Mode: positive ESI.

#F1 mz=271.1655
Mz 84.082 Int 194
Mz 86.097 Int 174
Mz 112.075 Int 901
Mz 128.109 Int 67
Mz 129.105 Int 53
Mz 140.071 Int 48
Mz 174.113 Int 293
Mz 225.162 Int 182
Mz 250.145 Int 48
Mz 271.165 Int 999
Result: Likely formula C13H22N2O4 ([M+H]+, ion C13H23N2O4+). Class: Carboxylic acids and derivatives. Confidence 0.77. Eluted at 90 s.
Peak formulas, by exact mass: 271.165 C13H23N2O4+ (precursor); 174.113 C8H16NO3+ loss of C5H7NO; 140.071 C7H10NO2+ loss of C6H13NO2; 112.075 C6H10NO+ loss of C7H13NO3; 86.097 C5H12N+ loss of C8H11NO4; 84.082 C5H10N+ loss of C8H13NO4

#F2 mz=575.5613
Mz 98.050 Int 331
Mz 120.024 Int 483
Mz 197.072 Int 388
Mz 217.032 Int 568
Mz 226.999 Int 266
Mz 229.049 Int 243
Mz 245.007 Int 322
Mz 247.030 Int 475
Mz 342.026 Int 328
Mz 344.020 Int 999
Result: Not annotated. Eluted at 184 s.

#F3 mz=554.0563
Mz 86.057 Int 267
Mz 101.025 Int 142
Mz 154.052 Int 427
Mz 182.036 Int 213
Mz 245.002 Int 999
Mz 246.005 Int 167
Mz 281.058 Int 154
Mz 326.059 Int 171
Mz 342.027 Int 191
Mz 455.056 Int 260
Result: Ranked ion formulas (unconfirmed): C15H23N3NaO14P2+ (94% of fragment height). Eluted at 195 s.

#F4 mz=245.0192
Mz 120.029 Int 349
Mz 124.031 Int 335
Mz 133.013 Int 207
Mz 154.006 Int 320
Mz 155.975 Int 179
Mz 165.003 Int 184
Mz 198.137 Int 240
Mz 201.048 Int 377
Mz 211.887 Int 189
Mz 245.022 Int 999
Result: No annotation. Eluted at 212 s.

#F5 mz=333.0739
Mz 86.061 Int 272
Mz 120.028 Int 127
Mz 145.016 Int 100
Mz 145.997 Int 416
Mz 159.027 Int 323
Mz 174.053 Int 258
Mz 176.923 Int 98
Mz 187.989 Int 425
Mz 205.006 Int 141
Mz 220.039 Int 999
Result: Small ions: 86.061 C4H8NO+. Ranked ion formulas (unconfirmed): C12H17N2O7S+ (83% of fragment height). Eluted at 227 s.

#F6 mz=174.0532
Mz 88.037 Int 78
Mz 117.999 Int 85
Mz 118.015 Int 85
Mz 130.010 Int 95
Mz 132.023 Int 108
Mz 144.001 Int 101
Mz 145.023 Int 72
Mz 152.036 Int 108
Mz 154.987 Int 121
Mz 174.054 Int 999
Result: Ion formula probably C8H9NNaO2+. Another ion of the same compound would help confirm this. Eluted at 231 s.

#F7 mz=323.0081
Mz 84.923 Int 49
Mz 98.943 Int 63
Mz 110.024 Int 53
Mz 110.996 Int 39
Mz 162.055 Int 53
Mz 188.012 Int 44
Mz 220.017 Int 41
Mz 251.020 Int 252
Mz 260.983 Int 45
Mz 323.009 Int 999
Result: Ranked ion formulas (unconfirmed): C7H13N2NaO7PS+ (69% of fragment height). Eluted at 231 s.

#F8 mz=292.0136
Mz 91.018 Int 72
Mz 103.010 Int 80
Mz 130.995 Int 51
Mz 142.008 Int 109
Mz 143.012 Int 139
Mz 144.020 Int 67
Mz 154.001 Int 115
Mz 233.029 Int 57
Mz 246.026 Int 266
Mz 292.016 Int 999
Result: Unassigned. Eluted at 250 s.

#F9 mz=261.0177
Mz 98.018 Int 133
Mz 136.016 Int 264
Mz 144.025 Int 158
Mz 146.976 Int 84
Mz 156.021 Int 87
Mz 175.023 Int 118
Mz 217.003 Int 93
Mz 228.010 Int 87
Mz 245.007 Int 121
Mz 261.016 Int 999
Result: Ranked ion formulas (unconfirmed): C8H9N2O6S+ (62% of fragment height). Eluted at 255 s.

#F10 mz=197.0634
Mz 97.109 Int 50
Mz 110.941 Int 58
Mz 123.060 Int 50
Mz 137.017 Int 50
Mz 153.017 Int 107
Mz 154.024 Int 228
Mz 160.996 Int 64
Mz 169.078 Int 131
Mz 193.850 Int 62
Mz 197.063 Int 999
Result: Not annotated. Eluted at 323 s.

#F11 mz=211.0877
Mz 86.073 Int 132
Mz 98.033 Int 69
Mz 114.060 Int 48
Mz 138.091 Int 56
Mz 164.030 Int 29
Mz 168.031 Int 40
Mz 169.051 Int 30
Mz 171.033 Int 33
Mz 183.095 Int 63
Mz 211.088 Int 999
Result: Small ions: 98.033 C3H4N3O+. Eluted at 371 s.

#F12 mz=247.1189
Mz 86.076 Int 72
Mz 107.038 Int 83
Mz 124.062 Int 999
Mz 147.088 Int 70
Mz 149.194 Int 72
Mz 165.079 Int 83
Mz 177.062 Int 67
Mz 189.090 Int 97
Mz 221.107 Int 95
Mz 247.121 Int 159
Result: Possibly a dimer of the ion at 124.062. Ranked ion formulas (unconfirmed): C12H15N4O2+ (53% of fragment height). Eluted at 429 s.

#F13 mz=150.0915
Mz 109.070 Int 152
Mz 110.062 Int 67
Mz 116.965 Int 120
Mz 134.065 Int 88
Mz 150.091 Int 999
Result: Ion formula probably C9H12NO+. Eluted at 543 s.

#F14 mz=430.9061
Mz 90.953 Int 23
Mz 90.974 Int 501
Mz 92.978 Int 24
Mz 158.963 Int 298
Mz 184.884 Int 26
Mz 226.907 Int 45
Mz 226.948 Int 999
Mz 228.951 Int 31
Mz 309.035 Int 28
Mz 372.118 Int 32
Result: Likely inorganic or metal-containing ion. Confidence 0.80. Eluted at 600 s.

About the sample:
Study organism: Escherichia coli
Instrument: maXis 4G
Preparation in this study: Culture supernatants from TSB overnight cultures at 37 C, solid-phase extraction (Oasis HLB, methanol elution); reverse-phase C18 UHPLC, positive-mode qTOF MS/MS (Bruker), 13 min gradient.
Extract: solid-phase extraction, methanol eluate
Medium: tryptic soy broth
Material: culture supernatant
Data set: AMG Bloom Attack
